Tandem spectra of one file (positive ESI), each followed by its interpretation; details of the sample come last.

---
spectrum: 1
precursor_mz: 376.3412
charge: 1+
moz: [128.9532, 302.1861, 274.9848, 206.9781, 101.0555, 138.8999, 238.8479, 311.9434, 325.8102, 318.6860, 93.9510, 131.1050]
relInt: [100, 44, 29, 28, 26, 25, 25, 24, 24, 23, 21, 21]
Best ion formula, uncertain: C21H46NO4+. This scan alone may not settle the call. RT 1854 s.

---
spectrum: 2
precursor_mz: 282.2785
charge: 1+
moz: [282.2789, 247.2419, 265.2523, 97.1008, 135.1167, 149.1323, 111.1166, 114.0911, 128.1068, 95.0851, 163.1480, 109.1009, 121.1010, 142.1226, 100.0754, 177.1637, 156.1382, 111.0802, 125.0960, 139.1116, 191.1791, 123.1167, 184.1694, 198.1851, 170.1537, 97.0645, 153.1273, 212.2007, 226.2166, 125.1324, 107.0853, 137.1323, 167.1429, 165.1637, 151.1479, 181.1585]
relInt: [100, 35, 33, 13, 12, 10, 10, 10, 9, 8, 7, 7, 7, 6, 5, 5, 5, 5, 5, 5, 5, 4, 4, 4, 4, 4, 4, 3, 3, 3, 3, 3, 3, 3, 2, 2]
A weak lead: FA 18:1 amide, C18H35NO, [M+H]+. RT 1808 s.
Fragment ions: 282.2789 C18H36NO+ precursor; 265.2523 C18H33O+ (NH3 lost); 247.2419 C18H31+ (H2O + NH3 lost); 226.2166 C14H28NO+ (C4H8 lost); 212.2007 C13H26NO+ (C5H10 lost); 198.1851 C12H24NO+ (C6H12 lost); 184.1694 C11H22NO+ (C7H14 lost); 181.1585 C12H21O+; 170.1537 C10H20NO+; 167.1429 C11H19O+; 165.1637 C12H21+; 156.1382 C9H18NO+; 153.1273 C10H17O+; 151.1479 C11H19+; 149.1323 C11H17+; 142.1226 C8H16NO+; 139.1116 C9H15O+; 137.1323 C10H17+; 135.1167 C10H15+; 128.1068 C7H14NO+; 125.1324 C9H17+; 125.0960 C8H13O+; 123.1167 C9H15+; 121.1010 C9H13+; 114.0911 C6H12NO+; 111.1166 C8H15+; 111.0802 C7H11O+; 109.1009 C8H13+; 107.0853 C8H11+; 100.0754 C5H10NO+; 97.1008 C7H13+; 97.0645 C6H9O+; 95.0851 C7H11+

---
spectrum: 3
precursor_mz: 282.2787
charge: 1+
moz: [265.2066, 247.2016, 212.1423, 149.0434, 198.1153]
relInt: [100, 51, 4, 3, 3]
The ion is C18H36NO+. This scan alone may not settle the call. Some main peaks are unassigned, so the spectrum may be mixed. RT 1875 s.

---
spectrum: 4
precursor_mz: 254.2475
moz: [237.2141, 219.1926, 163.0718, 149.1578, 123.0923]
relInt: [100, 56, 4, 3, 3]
The ion is C16H32NO+. This scan alone may not settle the call. Some main peaks are unassigned, so the spectrum may be mixed. RT 1877 s.

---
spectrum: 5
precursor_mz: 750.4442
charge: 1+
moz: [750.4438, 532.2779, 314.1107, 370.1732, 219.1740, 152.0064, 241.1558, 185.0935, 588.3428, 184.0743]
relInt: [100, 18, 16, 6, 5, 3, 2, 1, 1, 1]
Likely formula C44H61N3O6 ([M+Na]+, ion C44H61N3NaO6+). RT 1928 s.
Chance of each structure for C44H61N3O6 [M+Na]+: CC(C)(C)c1cc(Cn2c(=O)n(Cc3cc(C(C)(C)C)c(O)c(C(C)(C)C)c3)c(=O)n(Cc3cc(C(C)(C)C)c(O)c(C(C)(C)C)c3)c2=O)ccc1O 24%; CCCCc1cc(O)ccc1Cn1c(=O)n(Cc2cc(CCCC)c(O)c(CCCC)c2)c(=O)n(Cc2cc(CCCC)c(O)c(CCCC)c2)c1=O 3%; none of these 73%
Fragment ions: 750.4438 C44H61N3NaO6+ precursor; 370.1732 C18H25N3NaO4+; 314.1107 C14H17N3NaO4+; 241.1558 C15H22NaO+; 219.1740 C15H23O+; 185.0935 C11H14NaO+; 152.0064 C3H3N3NaO3+

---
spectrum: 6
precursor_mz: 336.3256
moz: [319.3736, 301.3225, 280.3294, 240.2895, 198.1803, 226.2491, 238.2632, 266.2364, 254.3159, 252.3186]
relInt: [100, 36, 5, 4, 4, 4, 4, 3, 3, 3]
The ion is C22H42NO+. This scan alone may not settle the call. Some main peaks are unassigned, so the spectrum may be mixed. RT 1915 s.

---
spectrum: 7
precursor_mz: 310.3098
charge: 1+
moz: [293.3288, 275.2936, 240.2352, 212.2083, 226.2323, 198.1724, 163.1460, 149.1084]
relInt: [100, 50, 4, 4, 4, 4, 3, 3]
Best ion formula, uncertain: C20H40NO+. Some main peaks are unassigned, so the spectrum may be mixed. RT 1909 s.

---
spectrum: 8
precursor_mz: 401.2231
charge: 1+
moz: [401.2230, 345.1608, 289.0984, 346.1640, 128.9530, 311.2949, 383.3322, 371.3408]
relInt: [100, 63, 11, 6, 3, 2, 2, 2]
Mass differences fit C4H8 to 345.1608. Candidate ion formulas, none certain: C24H34O3P+ 0.11. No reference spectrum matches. RT 1805 s.

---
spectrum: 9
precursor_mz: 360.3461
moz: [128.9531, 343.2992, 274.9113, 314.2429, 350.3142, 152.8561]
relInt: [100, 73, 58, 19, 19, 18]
Best ion formula, uncertain: C21H46NO3+. This scan alone may not settle the call. RT 1773 s.

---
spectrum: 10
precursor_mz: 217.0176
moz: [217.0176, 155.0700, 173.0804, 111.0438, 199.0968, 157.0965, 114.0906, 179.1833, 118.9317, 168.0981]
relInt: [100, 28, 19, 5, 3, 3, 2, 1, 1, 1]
Small ions: 111.0438 C6H7O2+. No formula scored well. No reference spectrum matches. RT 1797 s.

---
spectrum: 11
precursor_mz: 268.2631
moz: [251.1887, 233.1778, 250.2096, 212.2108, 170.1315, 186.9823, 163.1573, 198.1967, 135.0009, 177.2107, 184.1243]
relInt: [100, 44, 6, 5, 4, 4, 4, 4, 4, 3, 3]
The ion is C17H34NO+. This scan alone may not settle the call. Some main peaks are unassigned, so the spectrum may be mixed. RT 1870 s.

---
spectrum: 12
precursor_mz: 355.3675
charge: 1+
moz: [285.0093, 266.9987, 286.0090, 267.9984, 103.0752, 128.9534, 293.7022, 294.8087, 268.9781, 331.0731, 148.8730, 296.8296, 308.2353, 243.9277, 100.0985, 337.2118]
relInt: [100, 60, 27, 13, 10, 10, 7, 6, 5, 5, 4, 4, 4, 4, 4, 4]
Likely siloxane background ion. RT 1817 s.

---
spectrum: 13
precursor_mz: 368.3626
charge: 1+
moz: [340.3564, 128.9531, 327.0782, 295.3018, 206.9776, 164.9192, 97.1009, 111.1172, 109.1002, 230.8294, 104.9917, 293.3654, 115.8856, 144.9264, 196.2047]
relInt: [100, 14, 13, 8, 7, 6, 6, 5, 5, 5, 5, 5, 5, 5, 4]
Small ions: 111.1172 C8H15+, 97.1009 C7H13+. Candidate ion formulas, none certain: C22H46N3O+ 0.12. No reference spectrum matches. RT 1829 s.

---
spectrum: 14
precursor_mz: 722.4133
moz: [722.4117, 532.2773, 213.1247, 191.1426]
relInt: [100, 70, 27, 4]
Tentatively Antioxidant TH-1790, Cc1cc(C(C)(C)C)c(O)c(C)c1Cn1c(=O)n(Cc2c(C)cc(C(C)(C)C)c(O)c2C)c(=O)n(Cc2c(C)cc(C(C)(C)C)c(O)c2C)c1=O (C42H57N3O6, [M+Na]+). RT 1821 s.
Chance of each structure for C42H57N3O6 [M+Na]+: Antioxidant TH-1790, Cc1cc(C(C)(C)C)c(O)c(C)c1Cn1c(=O)n(Cc2c(C)cc(C(C)(C)C)c(O)c2C)c(=O)n(Cc2c(C)cc(C(C)(C)C)c(O)c2C)c1=O 57%; CCc1cc(Cn2c(=O)n(Cc3cc(CC)c(O)c(C(C)(C)C)c3)c(=O)n(Cc3cc(CC)c(O)c(C(C)(C)C)c3)c2=O)cc(C(C)(C)C)c1O 4%; CC(C)c1cc(Cn2c(=O)n(Cc3cc(C(C)C)c(O)c(C(C)C)c3)c(=O)n(Cc3cc(C(C)C)c(O)c(C(C)C)c3)c2=O)cc(C(C)C)c1O 4%; none of these 35%
Fragment ions: 722.4117 C42H57N3NaO6+ precursor; 532.2773 C29H39N3NaO5+; 213.1247 C13H18NaO+; 191.1426 C13H19O+

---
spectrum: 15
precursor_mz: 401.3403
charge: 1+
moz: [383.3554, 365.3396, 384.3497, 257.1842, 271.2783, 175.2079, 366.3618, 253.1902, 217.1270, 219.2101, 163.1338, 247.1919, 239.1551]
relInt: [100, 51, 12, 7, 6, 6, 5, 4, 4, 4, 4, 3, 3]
Best ion formula, uncertain: C27H45O2+. RT 1880 s.

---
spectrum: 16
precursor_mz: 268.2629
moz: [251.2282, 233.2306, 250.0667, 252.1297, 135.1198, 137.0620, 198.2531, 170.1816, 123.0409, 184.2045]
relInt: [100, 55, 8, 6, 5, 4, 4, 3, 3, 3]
The ion is C17H34NO+. This scan alone may not settle the call. Some main peaks are unassigned, so the spectrum may be mixed. RT 1807 s.

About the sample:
Sample origin: Homo sapiens
MS platform: LTQ Orbitrap Velos
Preparation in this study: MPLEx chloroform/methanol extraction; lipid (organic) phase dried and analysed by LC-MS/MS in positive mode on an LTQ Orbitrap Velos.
Sample: method: lipidomics, positive mode; treatment: MERS-CoV expressing RFP infection; time: 3 hours; material: Calu-3 2B4 cells
Data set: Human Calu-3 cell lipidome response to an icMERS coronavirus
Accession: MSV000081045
